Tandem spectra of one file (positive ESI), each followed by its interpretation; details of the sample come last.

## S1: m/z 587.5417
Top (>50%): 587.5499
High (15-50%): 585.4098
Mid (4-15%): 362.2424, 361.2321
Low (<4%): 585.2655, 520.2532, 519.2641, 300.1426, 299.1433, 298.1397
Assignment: Ion formula probably C36H72N2NaO2+. Another ion of the same compound would help confirm this. tR 5.5 min.

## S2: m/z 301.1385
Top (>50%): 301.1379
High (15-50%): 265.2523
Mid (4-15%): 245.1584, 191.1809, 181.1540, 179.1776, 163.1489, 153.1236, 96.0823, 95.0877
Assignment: Ion formula probably C16H22NaO4+. This scan alone may not settle the call. tR 4.7 min.

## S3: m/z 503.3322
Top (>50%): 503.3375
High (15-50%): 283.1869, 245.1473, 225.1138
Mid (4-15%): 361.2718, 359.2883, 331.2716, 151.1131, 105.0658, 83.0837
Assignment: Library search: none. Tentative formulas, best first: C25H47N2O8+, score 0.14. Fragments with one fitting formula: 83.0837 C6H11+. tR 4.9 min.

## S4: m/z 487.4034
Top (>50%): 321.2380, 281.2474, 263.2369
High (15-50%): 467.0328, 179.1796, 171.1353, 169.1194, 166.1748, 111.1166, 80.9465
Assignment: Ion formula probably C28H55O6+. This scan alone may not settle the call. Some main peaks are unassigned, so the spectrum may be mixed. tR 5.3 min.

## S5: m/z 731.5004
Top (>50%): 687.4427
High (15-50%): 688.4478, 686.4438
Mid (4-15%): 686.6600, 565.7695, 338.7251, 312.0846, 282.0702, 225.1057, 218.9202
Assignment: Ion formula probably C41H73NaO7P+. Another ion of the same compound would help confirm this. Estimated probability 0.60. tR 6.4 min.
Annotated peaks: 687.4427 C38H65NaO7P+ loss of C3H8

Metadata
Organism: Homo sapiens
MS platform: maXis
Study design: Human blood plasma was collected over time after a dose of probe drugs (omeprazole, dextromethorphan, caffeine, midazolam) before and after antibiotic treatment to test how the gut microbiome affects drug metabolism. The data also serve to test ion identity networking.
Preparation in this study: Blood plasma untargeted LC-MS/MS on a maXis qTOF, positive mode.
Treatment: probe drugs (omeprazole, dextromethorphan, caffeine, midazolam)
Material: blood plasma
Method: LC-MS/MS positive mode maXis
Time: 030 min after dosing
Clinical group: before antibiotics
Data set: INN - Drug Metabolism Blood
Tags: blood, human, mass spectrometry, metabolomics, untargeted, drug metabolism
